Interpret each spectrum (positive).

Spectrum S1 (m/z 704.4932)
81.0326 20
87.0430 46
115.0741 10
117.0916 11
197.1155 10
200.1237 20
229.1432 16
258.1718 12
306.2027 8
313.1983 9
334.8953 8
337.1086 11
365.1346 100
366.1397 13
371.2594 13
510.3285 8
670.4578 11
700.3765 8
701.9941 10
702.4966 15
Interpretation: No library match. Formula: undetermined. Low-mass fragments fit 117.0916 C6H13O2+, 87.0430 C4H7O2+. RT = 625 s

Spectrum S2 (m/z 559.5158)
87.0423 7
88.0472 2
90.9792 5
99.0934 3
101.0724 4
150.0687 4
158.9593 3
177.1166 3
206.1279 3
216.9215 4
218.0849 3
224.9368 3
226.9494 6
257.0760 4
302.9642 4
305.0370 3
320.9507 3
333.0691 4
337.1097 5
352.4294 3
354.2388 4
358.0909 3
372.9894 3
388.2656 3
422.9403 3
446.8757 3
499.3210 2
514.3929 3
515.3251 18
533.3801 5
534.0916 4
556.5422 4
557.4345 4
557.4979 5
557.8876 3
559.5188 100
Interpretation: Ion formula C34H68N2NaO2+; adduct and structure open. Another ion of the same compound would help confirm this. RT = 620 s

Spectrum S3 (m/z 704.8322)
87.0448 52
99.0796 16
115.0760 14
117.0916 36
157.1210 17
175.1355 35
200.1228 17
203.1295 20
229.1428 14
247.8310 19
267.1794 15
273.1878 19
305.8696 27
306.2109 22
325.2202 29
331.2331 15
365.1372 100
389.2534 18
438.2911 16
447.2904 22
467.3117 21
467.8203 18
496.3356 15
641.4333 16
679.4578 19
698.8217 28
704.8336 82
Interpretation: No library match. Formula: undetermined. Low-mass fragments fit 117.0916 C6H13O2+, 115.0760 C6H11O2+, 87.0448 C4H7O2+. RT = 630 s

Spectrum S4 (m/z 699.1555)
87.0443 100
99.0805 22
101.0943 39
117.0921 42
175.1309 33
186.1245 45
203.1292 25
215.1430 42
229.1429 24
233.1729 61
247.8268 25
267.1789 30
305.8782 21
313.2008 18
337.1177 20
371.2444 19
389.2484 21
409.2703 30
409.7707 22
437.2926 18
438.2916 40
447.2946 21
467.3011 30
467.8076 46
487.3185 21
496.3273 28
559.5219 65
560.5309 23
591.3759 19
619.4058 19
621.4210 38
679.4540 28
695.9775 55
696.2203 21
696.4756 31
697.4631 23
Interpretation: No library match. Formula: undetermined. Low-mass fragments fit 99.0805 C6H11O+, 87.0443 C4H7O2+. RT = 630 s

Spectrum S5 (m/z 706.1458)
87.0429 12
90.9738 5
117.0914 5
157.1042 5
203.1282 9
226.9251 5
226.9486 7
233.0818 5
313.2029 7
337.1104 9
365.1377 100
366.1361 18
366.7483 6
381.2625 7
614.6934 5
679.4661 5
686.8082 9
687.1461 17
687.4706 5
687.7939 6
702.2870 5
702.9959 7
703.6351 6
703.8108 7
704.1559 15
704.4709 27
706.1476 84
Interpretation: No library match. Formula: undetermined. RT = 622 s

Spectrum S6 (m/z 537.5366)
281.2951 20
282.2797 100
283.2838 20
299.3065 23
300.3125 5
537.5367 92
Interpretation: Tentatively N-[2-(hexadecanoylamino)ethyl]hexadecanamide, CCCCCCCCCCCCCCCC(=O)NCCNC(=O)CCCCCCCCCCCCCCC or a related isomer (C34H68N2O2, [M+H]+). Class: Fatty Acyls. RT = 627 s.
Chance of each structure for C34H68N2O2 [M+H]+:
  N-[2-(hexadecanoylamino)ethyl]hexadecanamide, CCCCCCCCCCCCCCCC(=O)NCCNC(=O)CCCCCCCCCCCCCCC (68%)
  none of these (32%)
Assigned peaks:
  m/z 281.2951 C18H37N2+
  m/z 282.2797 C18H36NO+
  m/z 299.3065 C18H39N2O+
  m/z 537.5367 C34H69N2O2+ (precursor)

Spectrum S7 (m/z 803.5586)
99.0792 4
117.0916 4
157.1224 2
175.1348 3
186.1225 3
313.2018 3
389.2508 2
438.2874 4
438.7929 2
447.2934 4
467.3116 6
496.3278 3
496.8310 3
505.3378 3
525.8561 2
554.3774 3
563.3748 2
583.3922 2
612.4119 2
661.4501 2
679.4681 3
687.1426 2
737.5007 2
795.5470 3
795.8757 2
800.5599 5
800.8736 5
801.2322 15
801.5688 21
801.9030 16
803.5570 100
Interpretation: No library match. Formula: undetermined. Low-mass fragments fit 157.1224 C9H17O2+, 117.0916 C6H13O2+. RT = 621 s

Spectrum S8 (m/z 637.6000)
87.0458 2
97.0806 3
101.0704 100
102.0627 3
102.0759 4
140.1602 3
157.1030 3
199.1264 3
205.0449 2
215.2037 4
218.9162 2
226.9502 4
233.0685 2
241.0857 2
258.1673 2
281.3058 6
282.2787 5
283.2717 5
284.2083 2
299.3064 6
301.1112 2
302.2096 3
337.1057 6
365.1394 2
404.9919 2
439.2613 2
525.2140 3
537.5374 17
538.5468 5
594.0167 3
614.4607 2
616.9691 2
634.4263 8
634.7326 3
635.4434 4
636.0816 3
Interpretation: Likely inorganic or metal-containing ion. A better scan would help confirm this. RT = 627 s

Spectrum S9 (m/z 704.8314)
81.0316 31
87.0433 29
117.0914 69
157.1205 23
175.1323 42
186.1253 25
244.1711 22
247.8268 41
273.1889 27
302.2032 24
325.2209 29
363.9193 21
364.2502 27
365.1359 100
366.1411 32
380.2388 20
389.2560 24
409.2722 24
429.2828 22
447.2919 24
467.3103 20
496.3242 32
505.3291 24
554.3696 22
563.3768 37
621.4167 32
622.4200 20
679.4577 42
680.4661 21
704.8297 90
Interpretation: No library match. Formula: undetermined. Low-mass fragments fit 117.0914 C6H13O2+, 87.0433 C4H7O2+. RT = 633 s

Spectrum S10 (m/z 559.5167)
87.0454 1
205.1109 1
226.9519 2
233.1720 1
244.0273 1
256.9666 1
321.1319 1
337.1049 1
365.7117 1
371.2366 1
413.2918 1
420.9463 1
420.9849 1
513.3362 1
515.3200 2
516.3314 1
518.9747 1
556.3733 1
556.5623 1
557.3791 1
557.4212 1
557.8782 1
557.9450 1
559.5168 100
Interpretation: Ion formula C34H68N2NaO2+; adduct and structure open. Another ion of the same compound would help confirm this. RT = 624 s

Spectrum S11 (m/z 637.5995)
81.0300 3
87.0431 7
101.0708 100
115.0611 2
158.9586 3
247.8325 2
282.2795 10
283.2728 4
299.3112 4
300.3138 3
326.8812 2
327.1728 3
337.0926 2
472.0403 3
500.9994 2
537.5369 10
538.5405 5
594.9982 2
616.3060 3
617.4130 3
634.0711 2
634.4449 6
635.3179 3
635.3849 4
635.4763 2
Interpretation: Likely inorganic or metal-containing ion. A better scan would help confirm this. RT = 628 s

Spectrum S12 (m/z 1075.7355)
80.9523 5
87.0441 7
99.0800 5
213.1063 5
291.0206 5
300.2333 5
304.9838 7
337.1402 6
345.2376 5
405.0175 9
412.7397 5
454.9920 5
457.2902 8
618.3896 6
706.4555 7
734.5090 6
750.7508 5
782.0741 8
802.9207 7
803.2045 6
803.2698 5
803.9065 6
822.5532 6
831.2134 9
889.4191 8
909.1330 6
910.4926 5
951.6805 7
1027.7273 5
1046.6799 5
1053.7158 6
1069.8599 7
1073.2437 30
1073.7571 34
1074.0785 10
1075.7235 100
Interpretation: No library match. Formula: undetermined. Neutral losses: CH4S to 1027.7273. Low-mass fragments fit 87.0441 C4H7O2+. RT = 638 s

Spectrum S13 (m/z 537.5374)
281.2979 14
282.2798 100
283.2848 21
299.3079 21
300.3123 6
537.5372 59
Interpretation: Tentatively N-[2-(hexadecanoylamino)ethyl]hexadecanamide, CCCCCCCCCCCCCCCC(=O)NCCNC(=O)CCCCCCCCCCCCCCC or a related isomer (C34H68N2O2, [M+H]+). A better scan would help confirm this. RT = 626 s.
Chance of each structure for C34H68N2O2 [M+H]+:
  N-[2-(hexadecanoylamino)ethyl]hexadecanamide, CCCCCCCCCCCCCCCC(=O)NCCNC(=O)CCCCCCCCCCCCCCC (69%)
  none of these (31%)
Assigned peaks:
  m/z 282.2798 C18H36NO+
  m/z 537.5372 C34H69N2O2+ (precursor)

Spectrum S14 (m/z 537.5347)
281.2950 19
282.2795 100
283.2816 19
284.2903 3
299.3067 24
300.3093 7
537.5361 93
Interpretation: Tentatively N-[2-(hexadecanoylamino)ethyl]hexadecanamide, CCCCCCCCCCCCCCCC(=O)NCCNC(=O)CCCCCCCCCCCCCCC or a related isomer (C34H68N2O2, [M+H]+). Class: Fatty Acyls. RT = 628 s.
Chance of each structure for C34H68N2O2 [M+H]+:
  N-[2-(hexadecanoylamino)ethyl]hexadecanamide, CCCCCCCCCCCCCCCC(=O)NCCNC(=O)CCCCCCCCCCCCCCC (68%)
  none of these (32%)
Assigned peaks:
  m/z 281.2950 C18H37N2+
  m/z 282.2795 C18H36NO+
  m/z 299.3067 C18H39N2O+
  m/z 537.5361 C34H69N2O2+ (precursor)

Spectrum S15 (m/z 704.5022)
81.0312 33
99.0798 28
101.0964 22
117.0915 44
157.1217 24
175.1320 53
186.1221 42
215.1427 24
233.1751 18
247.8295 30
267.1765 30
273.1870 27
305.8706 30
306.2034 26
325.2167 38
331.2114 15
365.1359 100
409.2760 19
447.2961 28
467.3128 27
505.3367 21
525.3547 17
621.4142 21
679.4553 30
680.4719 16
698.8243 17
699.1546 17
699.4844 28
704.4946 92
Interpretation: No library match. Formula: undetermined. Low-mass fragments fit 117.0915 C6H13O2+, 101.0964 C6H13O+. RT = 635 s

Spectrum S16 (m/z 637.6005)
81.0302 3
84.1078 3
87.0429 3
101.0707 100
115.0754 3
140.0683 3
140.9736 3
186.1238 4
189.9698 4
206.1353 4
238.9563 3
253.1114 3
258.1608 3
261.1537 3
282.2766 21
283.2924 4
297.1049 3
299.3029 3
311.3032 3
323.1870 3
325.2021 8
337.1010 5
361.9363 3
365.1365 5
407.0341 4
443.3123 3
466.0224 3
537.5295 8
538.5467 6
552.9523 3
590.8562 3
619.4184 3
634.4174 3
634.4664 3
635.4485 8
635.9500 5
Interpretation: Likely inorganic or metal-containing ion. A better scan would help confirm this. RT = 629 s

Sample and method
Source: Homo sapiens
Instrument: maXis
Run details: material: feces
Dataset: Danone fermentation study
